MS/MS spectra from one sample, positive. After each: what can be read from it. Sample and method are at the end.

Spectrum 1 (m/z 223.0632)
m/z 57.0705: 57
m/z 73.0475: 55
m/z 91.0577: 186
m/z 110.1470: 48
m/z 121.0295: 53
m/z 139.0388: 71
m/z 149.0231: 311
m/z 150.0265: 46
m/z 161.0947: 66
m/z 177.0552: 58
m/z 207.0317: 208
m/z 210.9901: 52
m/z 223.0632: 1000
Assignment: Likely inorganic or metal-containing ion. This scan alone may not settle the call. RT 1.5 min.

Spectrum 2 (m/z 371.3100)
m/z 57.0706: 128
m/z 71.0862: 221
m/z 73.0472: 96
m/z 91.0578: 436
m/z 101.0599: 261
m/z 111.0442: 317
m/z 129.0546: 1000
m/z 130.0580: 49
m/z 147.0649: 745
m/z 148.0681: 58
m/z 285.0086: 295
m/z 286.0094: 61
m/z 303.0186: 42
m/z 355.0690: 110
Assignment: By mass alone: 111.0442 C6H7O2+, 101.0599 C5H9O2+, 71.0862 C5H11+, 57.0706 C4H9+. RT 1.5 min.

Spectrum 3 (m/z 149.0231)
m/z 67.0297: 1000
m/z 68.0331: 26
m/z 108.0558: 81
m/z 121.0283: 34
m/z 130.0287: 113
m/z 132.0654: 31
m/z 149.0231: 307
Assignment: Ion formula probably C8H5O3+. This scan alone may not settle the call. Much of the strong signal is not assigned to this ion. RT 1.5 min.

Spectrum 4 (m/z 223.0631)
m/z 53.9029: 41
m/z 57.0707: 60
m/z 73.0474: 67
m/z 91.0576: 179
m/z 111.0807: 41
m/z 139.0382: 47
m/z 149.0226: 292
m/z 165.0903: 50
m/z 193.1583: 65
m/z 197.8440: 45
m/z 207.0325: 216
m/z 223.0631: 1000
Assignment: Likely inorganic or metal-containing ion. This scan alone may not settle the call. RT 1.5 min.

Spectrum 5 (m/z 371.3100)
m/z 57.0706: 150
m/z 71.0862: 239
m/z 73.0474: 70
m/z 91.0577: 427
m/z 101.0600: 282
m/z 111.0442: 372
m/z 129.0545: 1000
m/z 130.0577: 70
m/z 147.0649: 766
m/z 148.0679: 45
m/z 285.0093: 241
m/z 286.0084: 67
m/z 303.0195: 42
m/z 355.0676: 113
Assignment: By mass alone: 111.0442 C6H7O2+, 101.0600 C5H9O2+, 71.0862 C5H11+, 57.0706 C4H9+. RT 1.5 min.

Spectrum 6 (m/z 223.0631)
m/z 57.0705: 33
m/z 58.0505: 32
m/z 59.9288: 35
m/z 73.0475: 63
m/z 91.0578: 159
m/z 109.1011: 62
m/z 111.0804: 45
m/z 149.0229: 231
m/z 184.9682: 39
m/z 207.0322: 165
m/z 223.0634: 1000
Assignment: Likely inorganic or metal-containing ion. This scan alone may not settle the call. RT 1.5 min.

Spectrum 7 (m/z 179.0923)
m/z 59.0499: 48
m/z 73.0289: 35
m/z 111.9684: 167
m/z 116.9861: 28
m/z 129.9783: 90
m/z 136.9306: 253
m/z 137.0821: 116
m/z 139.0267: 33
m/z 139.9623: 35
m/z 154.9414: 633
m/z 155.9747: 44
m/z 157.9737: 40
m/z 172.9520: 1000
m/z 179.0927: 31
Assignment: Ion formula probably C8H11N4O+. This scan alone may not settle the call. Much of the strong signal is not assigned to this ion. RT 1.5 min.

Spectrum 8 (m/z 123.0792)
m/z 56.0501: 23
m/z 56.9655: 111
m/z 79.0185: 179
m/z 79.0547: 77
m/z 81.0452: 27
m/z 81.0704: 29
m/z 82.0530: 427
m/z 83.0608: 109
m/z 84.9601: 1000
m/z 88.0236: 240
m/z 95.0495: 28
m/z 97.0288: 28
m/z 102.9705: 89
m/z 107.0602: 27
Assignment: By mass alone: 83.0608 C4H7N2+, 79.0547 C6H7+, 79.0185 C5H3O+. RT 1.5 min.

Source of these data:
Acquired on: Q Exactive
Preparation in this study: Purified compounds analysed on a Q Exactive mass spectrometer.
Material: cyclotheonamide
Run type: standard
Method: Q Exactive
Dataset: Theonella swinhoei standards
Accession: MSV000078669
